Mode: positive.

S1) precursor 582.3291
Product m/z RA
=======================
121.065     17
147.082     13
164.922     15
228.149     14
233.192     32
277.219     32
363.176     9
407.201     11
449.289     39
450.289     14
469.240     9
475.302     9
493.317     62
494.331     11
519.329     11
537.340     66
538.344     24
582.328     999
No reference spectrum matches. No confident formula. Precursor loses C5H8O4 to 450.289. Elutes at 9.1 min.

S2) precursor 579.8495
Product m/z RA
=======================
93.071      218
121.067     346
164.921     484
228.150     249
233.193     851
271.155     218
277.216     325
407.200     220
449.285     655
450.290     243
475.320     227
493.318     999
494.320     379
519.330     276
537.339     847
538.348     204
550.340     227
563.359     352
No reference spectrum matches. No confident formula. By mass alone: 93.071 C7H9+. Elutes at 9.1 min.

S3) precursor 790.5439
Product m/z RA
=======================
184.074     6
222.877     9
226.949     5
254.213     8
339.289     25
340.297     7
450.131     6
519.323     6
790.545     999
Best ion formula, uncertain: C45H77NO8P+. This scan alone may not settle the call. Elutes at 9.1 min.

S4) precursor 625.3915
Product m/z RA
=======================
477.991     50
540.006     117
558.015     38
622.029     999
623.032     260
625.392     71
Best ion formula, uncertain: C32H58NaO10+. Another ion of the same compound would help confirm this. Much of the strong signal is not assigned to this ion. Elutes at 9.2 min.

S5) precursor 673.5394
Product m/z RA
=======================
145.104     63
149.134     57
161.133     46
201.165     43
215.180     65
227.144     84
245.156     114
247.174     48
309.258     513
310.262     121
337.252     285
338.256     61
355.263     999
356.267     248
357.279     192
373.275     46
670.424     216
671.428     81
Composition C42H73O6+; not identified further. This scan alone may not settle the call. Elutes at 9.4 min.

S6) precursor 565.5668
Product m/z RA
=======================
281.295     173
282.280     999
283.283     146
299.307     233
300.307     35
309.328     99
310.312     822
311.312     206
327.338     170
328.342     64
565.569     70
Likely N-[2-(hexadecanoylamino)ethyl]octadecanamide, CCCCCCCCCCCCCCCCCC(=O)NCCNC(=O)CCCCCCCCCCCCCCC or a close isomer (C36H72N2O2, [M+H]+). Class: Fatty Acyls. Elutes at 9.4 min.
Assigned peaks: m/z 282.280 C18H36NO+; m/z 299.307 C18H39N2O+; m/z 309.328 C20H41N2+; m/z 310.312 C20H40NO+; m/z 327.338 C20H43N2O+; m/z 565.569 precursor
Chance of each structure for C36H72N2O2 [M+H]+: N-[2-(hexadecanoylamino)ethyl]octadecanamide, CCCCCCCCCCCCCCCCCC(=O)NCCNC(=O)CCCCCCCCCCCCCCC (73%); not listed (27%)

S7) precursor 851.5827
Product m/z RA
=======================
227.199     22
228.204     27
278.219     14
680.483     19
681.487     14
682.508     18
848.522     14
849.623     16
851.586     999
Best ion formula, uncertain: C46H84NaO12+. Another ion of the same compound would help confirm this. Elutes at 9.4 min.

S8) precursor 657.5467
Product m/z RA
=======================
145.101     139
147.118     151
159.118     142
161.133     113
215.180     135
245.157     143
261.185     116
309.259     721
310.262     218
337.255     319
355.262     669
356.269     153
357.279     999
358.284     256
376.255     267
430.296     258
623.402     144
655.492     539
C42H73O5+; most likely C42H72O5 as [M+H]+. No structure assigned. Class: Steroids and steroid derivatives. Elutes at 9.4 min.
Assigned peaks: m/z 145.101 C11H13+; m/z 147.118 C11H15+; m/z 159.118 C12H15+; m/z 161.133 C12H17+; m/z 215.180 C16H23+; m/z 245.157 C16H21O2+; m/z 309.259 C23H33+; m/z 337.255 C24H33O+; m/z 357.279 C24H37O2+
Chance of each structure for C42H72O5 [M+H]+: CCCCCCCCC=CCCCCCCCC(=O)OC1CCC2(C)C(CCC3C2CC(O)C2(C)C(C(C)CCC(=O)O)CCC32)C1 (30%); CCCCCCCCC=CCCCCCCCC(=O)OC1CCC2(C)C(C1)CC(O)C1C2CCC2(C)C(C(C)CCC(=O)O)CCC12 (in silico) (6%); CCCCCCCCC=CCCCCCCCC(=O)OC1CC2CC(O)CCC2(C)C2CCC3(C)C(C(C)CCC(=O)O)CCC3C12 (3%); not listed (61%)

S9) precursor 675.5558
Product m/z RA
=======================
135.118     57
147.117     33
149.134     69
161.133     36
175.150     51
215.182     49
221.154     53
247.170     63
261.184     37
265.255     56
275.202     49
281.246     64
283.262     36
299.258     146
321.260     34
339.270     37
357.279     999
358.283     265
C42H75O6+; most likely C42H74O6 as [M+H]+. No structure assigned. Class: Steroids and steroid derivatives. This scan alone may not settle the call. Elutes at 9.5 min.
Assigned peaks: m/z 135.118 C10H15+; m/z 149.134 C11H17+; m/z 175.150 C13H19+; m/z 215.182 C16H23+; m/z 221.154 C14H21O2+; m/z 247.170 C16H23O2+; m/z 265.255 C18H33O+; m/z 275.202 C18H27O2+; m/z 357.279 C24H37O2+
Chance of each structure for C42H74O6 [M+H]+: CCCCCCC(O)CCCCCCCCCCC(=O)OC1CCC2(C)C(CCC3C2CC(O)C2(C)C(C(C)CCC(=O)O)CCC32)C1 (in silico) (7%); CCCCCCC(O)CCCCCCCCCCC(=O)OC1CCC2(C)C(C1)CC(O)C1C2CCC2(C)C(C(C)CCC(=O)O)CCC12 (in silico) (5%); not listed (88%)

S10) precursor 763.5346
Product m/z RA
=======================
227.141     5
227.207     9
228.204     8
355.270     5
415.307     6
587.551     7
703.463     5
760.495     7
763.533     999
Best ion formula, uncertain: C42H76NaO10+. Elutes at 9.5 min.

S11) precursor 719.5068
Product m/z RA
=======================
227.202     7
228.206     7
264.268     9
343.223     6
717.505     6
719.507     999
Composition C40H72NaO9+; not identified further. Another ion of the same compound would help confirm this. Elutes at 9.5 min.

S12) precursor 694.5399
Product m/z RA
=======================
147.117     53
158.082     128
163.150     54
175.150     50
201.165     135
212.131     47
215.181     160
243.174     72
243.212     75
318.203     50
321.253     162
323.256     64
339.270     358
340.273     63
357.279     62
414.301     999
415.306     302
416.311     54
[M+H-H2O]+ of C44H73NO6; a weak lead is CCCCCC=CCC=CCCCCCCCC(=O)OC1CCC2(C)C(CCC3C2CC(O)C2(C)C(C(C)CCC(=O)NCC(=O)O)CCC32)C1 or something close to it. Elutes at 9.6 min.
Assigned peaks: m/z 147.117 C11H15+; m/z 158.082 C7H12NO3+; m/z 163.150 C12H19+; m/z 175.150 C13H19+; m/z 201.165 C15H21+; m/z 215.181 C16H23+; m/z 243.212 C18H27+; m/z 339.270 C24H35O+; m/z 414.301 C26H40NO3+
Chance of each structure for C44H73NO6 [M+H-H2O]+: CCCCCC=CCC=CCCCCCCCC(=O)OC1CCC2(C)C(CCC3C2CC(O)C2(C)C(C(C)CCC(=O)NCC(=O)O)CCC32)C1 (57%); not listed (43%)

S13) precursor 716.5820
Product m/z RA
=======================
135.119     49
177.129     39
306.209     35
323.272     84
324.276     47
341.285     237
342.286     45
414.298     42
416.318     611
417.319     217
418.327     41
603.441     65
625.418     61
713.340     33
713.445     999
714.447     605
Best ion formula, uncertain: C44H78NO6+. This scan alone may not settle the call. Much of the strong signal is not assigned to this ion. Elutes at 9.7 min.

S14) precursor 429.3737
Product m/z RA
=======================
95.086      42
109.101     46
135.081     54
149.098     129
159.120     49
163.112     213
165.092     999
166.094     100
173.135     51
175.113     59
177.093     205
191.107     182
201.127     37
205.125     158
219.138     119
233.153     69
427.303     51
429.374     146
C29H49O2+; most likely C29H48O2 as [M+H]+. No structure assigned. Class: Prenol lipids. Elutes at 9.7 min.
Assigned peaks: m/z 95.086 C7H11+; m/z 109.101 C8H13+; m/z 135.081 C9H11O+; m/z 149.098 C10H13O+; m/z 163.112 C11H15O+; m/z 165.092 C10H13O2+; m/z 175.113 C12H15O+; m/z 177.093 C11H13O2+; m/z 191.107 C12H15O2+; m/z 205.125 C13H17O2+; m/z 219.138 C14H19O2+; m/z 429.374 precursor
Chance of each structure for C29H48O2 [M+H]+: C=C(C)CCCC(C)CCCC(C)CCCC1(C)CCc2c(C)c(O)c(C)c(C)c2O1 (30%); C=C(C)C(CCC(C)CCCC(C)C)CCC1(C)CCc2c(C)c(O)c(C)c(C)c2O1 (3%); not listed (67%)

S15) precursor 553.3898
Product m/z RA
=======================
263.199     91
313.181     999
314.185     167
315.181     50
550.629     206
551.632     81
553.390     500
Best ion formula, uncertain: C30H58NaO5S+. Elutes at 9.8 min.
Assigned peaks: m/z 263.199 C15H28NaO2+; m/z 313.181 C15H30NaO3S+; m/z 553.390 precursor
Chance of each structure for C30H58O5S [M+Na]+: Didodecyl 3,3'-sulphinylbispropionate, CCCCCCCCCCCCOC(=O)CC[S+]([O-])CCC(=O)OCCCCCCCCCCCC (37%); not listed (63%)

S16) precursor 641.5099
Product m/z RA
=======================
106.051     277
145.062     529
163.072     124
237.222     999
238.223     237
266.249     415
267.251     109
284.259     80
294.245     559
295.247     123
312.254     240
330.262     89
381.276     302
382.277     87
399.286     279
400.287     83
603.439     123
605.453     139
C36H69N2O7+; most likely C36H68N2O7 as [M+H]+. No structure assigned. Class: Carboxylic acids and derivatives. Elutes at 9.8 min.
Assigned peaks: m/z 106.051 C3H8NO3+; m/z 145.062 C5H9N2O3+; m/z 163.072 C5H11N2O4+; m/z 237.222 C16H29O+; m/z 266.249 C17H32NO+; m/z 284.259 C17H34NO2+; m/z 294.245 C18H32NO2+; m/z 312.254 C18H34NO3+; m/z 399.286 C21H39N2O5+
Chance of each structure for C36H68N2O7 [M+H]+: CC(C)CCCCCCCCCCCC(=O)OC(CCCCCCCCCCC(C)C)CC(=O)NCC(=O)NC(CO)C(=O)O (9%); Topostin D (D640), CCCCCCCCCCCCCC(CC(=O)NCC(=O)NC(CO)C(=O)O)OC(=O)CCCCCCCCCCCC(C)C (9%); NAGlySer 15:0/16:0, CCCCCCCCCCCCCCC(=O)OC(CCCCCCCC)CCCCCCC(=O)NCC(=O)NC(CO)C(=O)O (5%); not listed (77%)

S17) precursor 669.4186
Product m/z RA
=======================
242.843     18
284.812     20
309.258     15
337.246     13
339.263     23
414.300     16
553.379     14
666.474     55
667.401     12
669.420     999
Best ion formula, uncertain: C34H62NaO11+. Another ion of the same compound would help confirm this. Elutes at 9.9 min.

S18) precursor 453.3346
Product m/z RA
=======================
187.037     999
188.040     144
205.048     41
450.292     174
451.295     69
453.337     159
Best ion formula, uncertain: C28H46NaO3+. Elutes at 9.9 min.
Assigned peaks: m/z 187.037 C9H8NaO3+; m/z 453.337 precursor
Chance of each structure for C28H46O3 [M+Na]+: Cc1c(O)cc2c(c1C=O)OC(C)(CCCC(C)CCCC(C)CCCC(C)C)CC2 (11%); Cc1cc(O)c(C=O)c2c1OC(C)(CCCC(C)CCCC(C)CCCC(C)C)CC2 (10%); CC(=O)c1c(O)ccc2c1OC(C)(CCCC(C)CCCC(C)CCCC(C)C)CC2 (6%); CC(=O)c1cc2c(cc1O)OC(C)(CCCC(C)CCCC(C)CCCC(C)C)CC2 (4%); not listed (69%)

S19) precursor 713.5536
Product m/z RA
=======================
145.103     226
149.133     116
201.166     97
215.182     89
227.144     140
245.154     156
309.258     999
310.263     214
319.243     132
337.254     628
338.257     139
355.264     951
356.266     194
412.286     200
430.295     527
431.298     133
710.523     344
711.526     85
Best ion formula, uncertain: C44H74NO6+. What was isolated is the M+1 isotope of that ion. Elutes at 9.9 min.

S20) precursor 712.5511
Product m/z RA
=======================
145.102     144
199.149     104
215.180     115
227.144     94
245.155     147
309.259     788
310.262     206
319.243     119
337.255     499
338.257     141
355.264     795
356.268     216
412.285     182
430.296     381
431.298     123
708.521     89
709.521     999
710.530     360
Composition C44H74NO6+; not identified further. Class: Steroids and steroid derivatives. Elutes at 10.0 min.
Assigned peaks: m/z 145.102 C11H13+; m/z 199.149 C15H19+; m/z 215.180 C16H23+; m/z 227.144 C16H19O+; m/z 245.155 C16H21O2+; m/z 309.259 C23H33+; m/z 319.243 C24H31+; m/z 337.255 C24H33O+; m/z 355.264 C24H35O2+; m/z 412.285 C23H40O6+•

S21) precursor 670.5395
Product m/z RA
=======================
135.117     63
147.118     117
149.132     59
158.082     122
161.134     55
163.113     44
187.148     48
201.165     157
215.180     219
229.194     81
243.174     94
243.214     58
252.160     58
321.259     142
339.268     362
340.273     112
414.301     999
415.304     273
[M+H-H2O]+ of C42H73NO6; a weak lead is CCCCCCCCCCCCCCCC(=O)OC1CCC2(C)C(CCC3C2CC(O)C2(C)C(C(C)CCC(=O)NCC(=O)O)CCC32)C1 or something close to it. Elutes at 10.0 min.
Assigned peaks: m/z 135.117 C10H15+; m/z 147.118 C11H15+; m/z 158.082 C7H12NO3+; m/z 161.134 C12H17+; m/z 163.113 C11H15O+; m/z 187.148 C14H19+; m/z 201.165 C15H21+; m/z 215.180 C16H23+; m/z 243.214 C18H27+; m/z 252.160 C14H22NO3+; m/z 321.259 C24H33+; m/z 414.301 C26H40NO3+
Chance of each structure for C42H73NO6 [M+H-H2O]+: CCCCCCCCCCCCCCCC(=O)OC1CCC2(C)C(CCC3C2CC(O)C2(C)C(C(C)CCC(=O)NCC(=O)O)CCC32)C1 (55%); not listed (45%)

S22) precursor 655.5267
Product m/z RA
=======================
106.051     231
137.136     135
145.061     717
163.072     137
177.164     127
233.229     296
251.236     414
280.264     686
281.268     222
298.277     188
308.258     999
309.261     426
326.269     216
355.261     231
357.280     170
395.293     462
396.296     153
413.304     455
C37H71N2O7+; most likely C37H70N2O7 as [M+H]+. No structure assigned. Class: Carboxylic acids and derivatives. Elutes at 10.0 min.
Assigned peaks: m/z 106.051 C3H8NO3+; m/z 145.061 C5H9N2O3+; m/z 163.072 C5H11N2O4+; m/z 177.164 C13H21+; m/z 233.229 C17H29+; m/z 298.277 C18H36NO2+; m/z 355.261 C19H35N2O4+; m/z 357.280 C24H37O2+; m/z 395.293 C22H39N2O4+; m/z 413.304 C22H41N2O5+
Chance of each structure for C37H70N2O7 [M+H]+: CC(C)CCCCCCCCCCCC(=O)OC(CCCCCCCCCCCC(C)C)CC(=O)NCC(=O)NC(CO)C(=O)O (49%); NAGlySer 15:0/17:0, CCCCCCCCCCCCCCC(=O)OC(CCCCCCCC)CCCCCCCC(=O)NCC(=O)NC(CO)C(=O)O (5%); not listed (46%)

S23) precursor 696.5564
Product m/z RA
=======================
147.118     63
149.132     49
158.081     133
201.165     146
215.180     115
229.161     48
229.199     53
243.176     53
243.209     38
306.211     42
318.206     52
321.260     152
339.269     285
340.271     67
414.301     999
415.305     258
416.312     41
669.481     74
Best ion formula, uncertain: C44H74NO5+. Elutes at 10.0 min.
Assigned peaks: m/z 147.118 C11H15+; m/z 201.165 C15H21+; m/z 215.180 C16H23+; m/z 229.161 C16H21O+; m/z 243.176 C17H23O+; m/z 306.211 C18H28NO3+; m/z 321.260 C24H33+; m/z 339.269 C24H35O+; m/z 414.301 C26H40NO3+

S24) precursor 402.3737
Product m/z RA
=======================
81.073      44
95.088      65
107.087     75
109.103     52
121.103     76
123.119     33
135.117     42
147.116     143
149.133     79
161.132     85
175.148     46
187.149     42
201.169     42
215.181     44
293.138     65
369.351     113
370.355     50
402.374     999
Composition C27H48NO+; not identified further. This scan alone may not settle the call. Elutes at 10.1 min.

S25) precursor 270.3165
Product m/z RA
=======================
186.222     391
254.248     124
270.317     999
Composition C18H40N+; not identified further. Class: Organonitrogen compounds. Elutes at 10.1 min.
Assigned peaks: m/z 186.222 C12H28N+ loss of C6H12; m/z 270.317 precursor

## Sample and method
Sample origin: Homo sapiens
Mass spectrometer: maXis
Preparation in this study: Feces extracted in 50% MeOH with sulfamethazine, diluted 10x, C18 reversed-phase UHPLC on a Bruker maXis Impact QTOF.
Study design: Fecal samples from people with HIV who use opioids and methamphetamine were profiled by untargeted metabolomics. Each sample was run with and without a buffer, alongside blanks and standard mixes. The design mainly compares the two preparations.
This injection: treatment: with buffer; material: feces; method: C18 RP-UHPLC, Bruker maXis Impact; clinical group: HIV infection with opioid and methamphetamine addiction; extract: 50% methanol
Project: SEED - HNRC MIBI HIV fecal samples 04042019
